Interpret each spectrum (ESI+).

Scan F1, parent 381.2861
112.076;82 C6H10NO+
126.091;160 C7H12NO+
180.102;115 C10H14NO2+
206.117;148 C12H16NO2+
225.159;137 C12H21N2O2+
234.111;365
236.128;119 C13H18NO3+
263.136;91
279.170;189 C15H23N2O3+
291.170;649
292.174;96
336.227;805 C18H30N3O3+
337.232;193
381.287;999 C20H37N4O3+ precursor
Likely formula C20H36N4O3 ([M+H]+, ion C20H37N4O3+). Observed at 14.3 min.

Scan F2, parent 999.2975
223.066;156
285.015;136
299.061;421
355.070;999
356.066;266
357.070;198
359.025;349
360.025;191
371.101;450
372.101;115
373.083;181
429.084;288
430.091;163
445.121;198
Reads as siloxane background ion. Observed at 13.4 min.

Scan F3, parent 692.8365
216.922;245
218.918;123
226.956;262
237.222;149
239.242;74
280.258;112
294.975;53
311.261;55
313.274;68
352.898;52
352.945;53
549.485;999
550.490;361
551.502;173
Reads as inorganic or metal-containing ion. This scan alone may not settle the call. Observed at 20.5 min.

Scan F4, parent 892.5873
95.087;39
206.101;43 C8H16NO5+
220.034;106
265.250;54 C18H33O+
268.062;53 C15H10NO4+
290.042;37
304.083;73 C15H14NO6+
357.147;45
558.313;36
589.521;999 C38H69O4+
590.526;397
591.520;138
592.544;47 C34H75NO4P+
856.591;38
Best ion formula, uncertain: C46H87NO13P+. Observed at 19.2 min.

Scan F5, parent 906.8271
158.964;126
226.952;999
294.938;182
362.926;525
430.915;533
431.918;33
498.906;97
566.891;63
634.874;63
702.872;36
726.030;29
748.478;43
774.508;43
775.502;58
Reads as salt cluster ion (C13H13O26Na14+). Observed at 14.2 min.

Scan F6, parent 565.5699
173.076;101
281.296;150 C18H37N2+
282.281;999 C18H36NO+
283.287;73
299.306;153 C18H39N2O+
309.328;232 C20H41N2+
310.312;978 C20H40NO+
311.304;189 C19H39N2O+
327.334;125 C20H43N2O+
330.184;66
357.134;66
518.263;87
546.345;60
562.397;67
[M+H]+ of C36H72N2O2; a weak lead is N-[2-(hexadecanoylamino)ethyl]octadecanamide, CCCCCCCCCCCCCCCCCC(=O)NCCNC(=O)CCCCCCCCCCCCCCC or something close to it. This scan alone may not settle the call. Observed at 19.8 min.
Structure candidates for C36H72N2O2 [M+H]+, most likely first: N-[2-(hexadecanoylamino)ethyl]octadecanamide, CCCCCCCCCCCCCCCCCC(=O)NCCNC(=O)CCCCCCCCCCCCCCC (0.69) | none of these (0.31)

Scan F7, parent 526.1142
98.984;43 H4O4P+
135.036;48
152.055;999
176.056;189
194.067;167
230.067;88
232.079;43
243.076;50
278.088;166
282.065;48
296.095;85
298.096;50
314.111;202
430.688;54
Likely formula C16H24N5O13P ([M+H]+, ion C16H25N5O13P+). Observed at 18.3 min.

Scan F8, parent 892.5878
206.102;69 C8H16NO5+
220.031;76
221.044;41
247.241;50 C18H31+
268.062;73 C15H10NO4+
304.077;75
326.057;44
437.198;42
589.518;999 C38H69O4+
590.527;345 C34H73NO4P+
591.527;131
592.531;47
847.341;40
892.595;45 C46H87NO13P+ precursor
Best ion formula, uncertain: C46H87NO13P+. This scan alone may not settle the call. Observed at 19.1 min.

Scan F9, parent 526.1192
127.038;48 C6H7O3+
152.057;999
153.061;92
164.051;51
176.056;148
194.067;220
213.018;83
224.075;59
264.131;54 C8H18N5O5+
278.091;155
296.094;112
297.096;50
314.110;448
315.117;86
Likely formula C16H24N5O13P ([M+H]+, ion C16H25N5O13P+). Class: Purine nucleotides. Observed at 18.4 min.

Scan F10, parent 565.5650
112.079;58
120.082;60 C8H10N+
123.055;51
281.292;153 C18H37N2+
282.278;529 C18H36NO+
283.282;314
284.284;66
289.091;51
299.307;218 C18H39N2O+
309.329;75 C20H41N2+
310.311;999 C20H40NO+
311.314;102
327.337;197 C20H43N2O+
563.577;53
Best ion formula, uncertain: C36H73N2O2+. Observed at 19.7 min.
Structure candidates for C36H72N2O2 [M+H]+, most likely first: N-[2-(hexadecanoylamino)ethyl]octadecanamide, CCCCCCCCCCCCCCCCCC(=O)NCCNC(=O)CCCCCCCCCCCCCCC (0.29) | N-[4-(hexadecanoylamino)butyl]hexadecanamide, CCCCCCCCCCCCCCCC(=O)NCCCCNC(=O)CCCCCCCCCCCCCCC (0.05) | none of these (0.66)

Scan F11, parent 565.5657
224.164;85 C13H22NO2+
281.295;297 C18H37N2+
282.280;999 C18H36NO+
283.279;174
299.301;255
300.296;141
310.310;948 C20H40NO+
311.322;158
327.342;252
328.342;115
399.214;87
431.145;85
435.281;99
477.205;87
Best ion formula, uncertain: C36H73N2O2+. Observed at 19.7 min.
Structure candidates for C36H72N2O2 [M+H]+, most likely first: N-[2-(hexadecanoylamino)ethyl]octadecanamide, CCCCCCCCCCCCCCCCCC(=O)NCCNC(=O)CCCCCCCCCCCCCCC (0.29) | N-[4-(hexadecanoylamino)butyl]hexadecanamide, CCCCCCCCCCCCCCCC(=O)NCCCCNC(=O)CCCCCCCCCCCCCCC (0.06) | none of these (0.65)

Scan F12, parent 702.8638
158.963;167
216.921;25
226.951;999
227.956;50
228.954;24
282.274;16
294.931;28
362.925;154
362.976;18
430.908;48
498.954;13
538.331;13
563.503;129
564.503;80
Reads as salt cluster ion (C7H14O21P2Na9+). Observed at 20.3 min.

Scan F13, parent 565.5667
137.055;74
239.128;108
258.107;96
281.296;156 C18H37N2+
282.279;991 C18H36NO+
283.278;215 C17H35N2O+
283.317;91
291.124;81
299.303;294 C18H39N2O+
309.325;102 C20H41N2+
310.307;999 C20H40NO+
311.311;232
312.318;76
327.343;154
Best ion formula, uncertain: C36H73N2O2+. Observed at 19.9 min.
Structure candidates for C36H72N2O2 [M+H]+, most likely first: N-[2-(hexadecanoylamino)ethyl]octadecanamide, CCCCCCCCCCCCCCCCCC(=O)NCCNC(=O)CCCCCCCCCCCCCCC (0.37) | N-[4-(hexadecanoylamino)butyl]hexadecanamide, CCCCCCCCCCCCCCCC(=O)NCCCCNC(=O)CCCCCCCCCCCCCCC (0.06) | none of these (0.57)

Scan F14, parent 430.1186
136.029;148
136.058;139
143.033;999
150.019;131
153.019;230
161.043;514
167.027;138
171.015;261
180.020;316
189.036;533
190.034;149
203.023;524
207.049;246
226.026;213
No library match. No formula scored well. Observed at 16.5 min.

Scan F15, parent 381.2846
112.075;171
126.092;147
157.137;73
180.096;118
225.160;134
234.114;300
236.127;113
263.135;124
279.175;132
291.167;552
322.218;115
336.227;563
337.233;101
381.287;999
Likely formula C20H36N4O3 ([M+H]+, ion C20H37N4O3+). Observed at 20.5 min.

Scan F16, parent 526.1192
102.050;50
152.056;999
164.054;49
176.054;179
192.098;43 C6H14N3O4+
194.068;223
204.059;50
218.066;79
260.076;81
278.081;139
296.104;158
314.109;617
315.110;67
470.225;57
Likely formula C16H24N5O13P ([M+H]+, ion C16H25N5O13P+). Class: Purine nucleotides. Observed at 16.5 min.

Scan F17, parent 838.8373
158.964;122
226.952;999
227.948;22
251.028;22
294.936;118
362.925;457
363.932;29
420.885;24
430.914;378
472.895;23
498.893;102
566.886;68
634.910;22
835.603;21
Reads as salt cluster ion (C12H8O20F6Na11+). Observed at 20.3 min.

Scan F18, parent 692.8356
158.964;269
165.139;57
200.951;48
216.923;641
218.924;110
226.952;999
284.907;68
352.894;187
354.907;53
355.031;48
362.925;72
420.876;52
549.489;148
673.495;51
Reads as inorganic or metal-containing ion. Observed at 20.3 min.

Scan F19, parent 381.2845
112.077;129 C6H10NO+
126.091;86 C7H12NO+
206.116;236
208.977;96
225.163;123 C17H21+
234.106;245
236.131;89
279.168;95 C15H23N2O3+
280.172;119
291.171;452
292.179;144
336.228;981 C18H30N3O3+
337.225;225 C17H29N4O3+
381.286;999 C20H37N4O3+ precursor
Likely formula C20H36N4O3 ([M+H]+, ion C20H37N4O3+). Observed at 20.4 min.

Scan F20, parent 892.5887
163.152;102
177.143;68
188.088;93
220.034;71
233.222;84
251.014;130
286.065;107
292.054;78
323.052;95
478.092;83
589.515;999
590.527;373 C34H73NO4P+
591.524;208
714.264;74
Best ion formula, uncertain: C46H87NO13P+. This scan alone may not settle the call. Observed at 18.9 min.

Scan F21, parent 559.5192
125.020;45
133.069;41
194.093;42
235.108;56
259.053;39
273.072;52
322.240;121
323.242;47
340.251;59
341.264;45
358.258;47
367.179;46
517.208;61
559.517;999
Best ion formula, uncertain: C34H68N2NaO2+. This ion alone may not settle the call. Observed at 13.6 min.

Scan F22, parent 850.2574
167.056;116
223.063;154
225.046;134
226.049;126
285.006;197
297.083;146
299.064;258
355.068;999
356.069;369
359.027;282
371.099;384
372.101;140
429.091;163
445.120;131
Reads as siloxane background ion. Observed at 13.4 min.

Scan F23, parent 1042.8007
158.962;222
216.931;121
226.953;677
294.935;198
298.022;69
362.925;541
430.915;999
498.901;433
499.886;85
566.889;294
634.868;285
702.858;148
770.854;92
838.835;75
Reads as salt cluster ion (C15H13O28F3Na15+). Observed at 20.3 min.

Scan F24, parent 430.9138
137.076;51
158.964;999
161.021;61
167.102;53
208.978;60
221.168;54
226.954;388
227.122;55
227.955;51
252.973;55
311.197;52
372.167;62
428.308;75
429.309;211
Reads as inorganic or metal-containing ion. This scan alone may not settle the call. Observed at 20.2 min.

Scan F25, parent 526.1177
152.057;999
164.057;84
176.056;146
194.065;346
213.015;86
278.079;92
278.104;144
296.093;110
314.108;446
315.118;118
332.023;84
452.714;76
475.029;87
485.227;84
Likely formula C16H24N5O13P ([M+H]+, ion C16H25N5O13P+). Class: Purine nucleotides. This scan alone may not settle the call. Observed at 18.3 min.

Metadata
Species named by the depositors: Colostethus panamansis
Acquired on: maXis
Study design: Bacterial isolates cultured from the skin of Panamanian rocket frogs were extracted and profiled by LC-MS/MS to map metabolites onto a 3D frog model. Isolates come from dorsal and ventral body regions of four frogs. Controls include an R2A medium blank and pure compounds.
Medium: R2A broth
Setting: dorsal skin
Extract: ethyl acetate
Study: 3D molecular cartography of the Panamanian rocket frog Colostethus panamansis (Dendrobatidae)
